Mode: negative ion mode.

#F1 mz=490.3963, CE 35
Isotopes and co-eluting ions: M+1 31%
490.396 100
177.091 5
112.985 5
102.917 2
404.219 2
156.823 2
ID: The ion is C31H53O4-. The selected precursor is its M+1 isotope peak. Observed at 433 s.

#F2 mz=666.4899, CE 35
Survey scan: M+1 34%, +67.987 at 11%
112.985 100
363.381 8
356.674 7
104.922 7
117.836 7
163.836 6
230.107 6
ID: Best ion formula, uncertain: C36H69NNaO8-. Another ion of the same compound would help confirm this. Observed at 438 s.
Fragment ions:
m/z 112.985 C2H2NaO4-

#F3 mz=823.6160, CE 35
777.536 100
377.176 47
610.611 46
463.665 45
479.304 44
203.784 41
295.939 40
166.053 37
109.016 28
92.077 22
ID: Best ion formula, uncertain: C43H88N2O10P-. Another ion of the same compound would help confirm this. Observed at 441 s.

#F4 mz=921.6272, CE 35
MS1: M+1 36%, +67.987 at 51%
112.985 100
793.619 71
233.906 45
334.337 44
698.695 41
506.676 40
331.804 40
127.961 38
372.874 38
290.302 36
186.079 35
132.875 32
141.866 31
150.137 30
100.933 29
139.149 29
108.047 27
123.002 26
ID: Best ion formula, uncertain: C49H91N2NaO10P-. Another ion of the same compound would help confirm this. Observed at 459 s.

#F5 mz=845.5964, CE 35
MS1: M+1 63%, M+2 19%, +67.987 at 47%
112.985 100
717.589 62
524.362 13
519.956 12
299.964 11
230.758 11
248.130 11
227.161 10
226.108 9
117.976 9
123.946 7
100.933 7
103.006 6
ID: Best ion formula, uncertain: C43H87N2NaO10P-. Another ion of the same compound would help confirm this. Observed at 465 s.
Fragment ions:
m/z 227.161 C11H24NaO3-
m/z 226.108 C11H16NO4-
m/z 117.976 C2NO5-
m/z 112.985 C2H2NaO4-

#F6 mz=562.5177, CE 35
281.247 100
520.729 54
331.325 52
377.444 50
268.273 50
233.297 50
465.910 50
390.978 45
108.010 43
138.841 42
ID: The ion is C36H68NO3-. Another ion of the same compound would help confirm this. Some main peaks are unassigned, so the spectrum may be mixed. The spectrum may be mixed. Observed at 471 s.

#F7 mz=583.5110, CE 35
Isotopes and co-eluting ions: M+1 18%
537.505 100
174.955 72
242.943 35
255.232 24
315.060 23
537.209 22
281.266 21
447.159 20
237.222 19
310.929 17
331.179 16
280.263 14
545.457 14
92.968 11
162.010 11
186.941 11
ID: The ion is C35H68NO5-. The selected precursor is its M+1 isotope peak. Observed at 473 s.

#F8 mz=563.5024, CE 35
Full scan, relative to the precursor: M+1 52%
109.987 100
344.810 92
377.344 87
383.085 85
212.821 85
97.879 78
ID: Likely inorganic or metal-containing ion. Observed at 475 s.

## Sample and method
Organism or sample type: Homo sapiens
MS platform: Obitrap ID-X Tribrid
Study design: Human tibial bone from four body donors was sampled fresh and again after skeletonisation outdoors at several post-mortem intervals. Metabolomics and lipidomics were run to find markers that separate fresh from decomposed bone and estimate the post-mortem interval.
Clinical group: deceased body donor
Material: tibial bone
Method: HILIC, negative ESI, metabolomics
Decomposition stage: Fresh
Time: 2-10 days (fresh, pre-placement)
Project: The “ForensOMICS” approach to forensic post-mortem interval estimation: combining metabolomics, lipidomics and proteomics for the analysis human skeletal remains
